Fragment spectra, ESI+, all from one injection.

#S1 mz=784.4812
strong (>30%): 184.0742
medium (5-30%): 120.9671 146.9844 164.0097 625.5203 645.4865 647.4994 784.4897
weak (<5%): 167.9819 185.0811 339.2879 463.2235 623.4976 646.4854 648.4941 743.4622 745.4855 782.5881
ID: Best ion formula, uncertain: C43H72NNaO8P+. This ion alone may not settle the call. It comes off at 13.2 min.
Assigned peaks: 146.9844 C4H4O4P+; 784.4897 C43H72NNaO8P+ precursor

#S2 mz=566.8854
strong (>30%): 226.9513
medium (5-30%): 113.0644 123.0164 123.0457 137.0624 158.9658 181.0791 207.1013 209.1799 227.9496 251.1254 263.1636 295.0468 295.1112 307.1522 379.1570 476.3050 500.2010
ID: Reads as inorganic or metal-containing ion. A better scan would help confirm this. It comes off at 11.3 min.

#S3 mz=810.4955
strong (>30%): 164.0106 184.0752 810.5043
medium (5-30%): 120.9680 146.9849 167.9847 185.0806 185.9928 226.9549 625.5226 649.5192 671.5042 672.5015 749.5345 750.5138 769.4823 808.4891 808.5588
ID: Best ion formula, uncertain: C45H74NNaO8P+. This ion alone may not settle the call. It comes off at 13.1 min.
Assigned peaks: 120.9680 C2H2O4P+; 146.9849 C4H4O4P+; 185.9928 C4H6NNaO4P+; 750.5138 C42H73NO8P+ (C3HNa lost); 810.5043 C45H74NNaO8P+ precursor

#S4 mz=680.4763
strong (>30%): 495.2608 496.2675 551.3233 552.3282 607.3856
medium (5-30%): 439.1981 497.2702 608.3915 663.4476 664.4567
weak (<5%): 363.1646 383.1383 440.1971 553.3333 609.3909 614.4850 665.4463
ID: Best ion formula, uncertain: C42H67NO4P+. It comes off at 12.0 min.

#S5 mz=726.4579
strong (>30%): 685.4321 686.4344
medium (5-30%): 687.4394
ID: Ranked ion formulas (unconfirmed): C35H68NO14+ (95% of fragment height). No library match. It comes off at 12.0 min.

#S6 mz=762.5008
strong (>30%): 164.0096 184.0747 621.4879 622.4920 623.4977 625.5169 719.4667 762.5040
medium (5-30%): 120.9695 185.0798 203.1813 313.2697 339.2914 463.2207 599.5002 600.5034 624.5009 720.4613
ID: Best ion formula, uncertain: C41H74NNaO8P+. Class: Glycerophospholipids. It comes off at 13.1 min.
Assigned peaks: 120.9695 C2H2O4P+; 203.1813 C15H23+; 339.2914 C21H39O3+; 463.2207 C23H37NaO6P+; 625.5169 C39H70NaO4+; 719.4667 C39H69NaO8P+ (C2H5N lost); 720.4613 C38H68NNaO8P+ (C3H6 lost); 762.5040 C41H74NNaO8P+ precursor

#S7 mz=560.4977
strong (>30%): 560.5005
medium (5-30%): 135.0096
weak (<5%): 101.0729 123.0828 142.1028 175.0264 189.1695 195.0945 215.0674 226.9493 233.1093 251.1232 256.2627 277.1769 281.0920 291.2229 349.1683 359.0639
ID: Ion formula C34H67NNaO3+; adduct and structure open. This ion alone may not settle the call. It comes off at 12.0 min.

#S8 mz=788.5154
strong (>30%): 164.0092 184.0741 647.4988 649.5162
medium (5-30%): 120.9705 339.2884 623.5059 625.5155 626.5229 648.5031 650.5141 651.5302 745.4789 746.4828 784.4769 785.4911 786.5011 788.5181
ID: Best ion formula, uncertain: C43H76NNaO8P+. It comes off at 13.1 min.
Assigned peaks: 164.0092 C2H8NNaO4P+; 745.4789 C41H71NaO8P+ (C2H5N lost); 788.5181 C43H76NNaO8P+ precursor

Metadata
Organism or sample type: Mus musculus
MS platform: maXis 4G
Preparation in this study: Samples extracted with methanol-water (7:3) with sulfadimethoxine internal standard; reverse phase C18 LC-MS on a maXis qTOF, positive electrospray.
Material: gallbladder
Extract: methanol-water (7:3)
Treatment: taurocholic acid gavage
Project: Bile acids gavage experiment
Tags: bile acids, mice
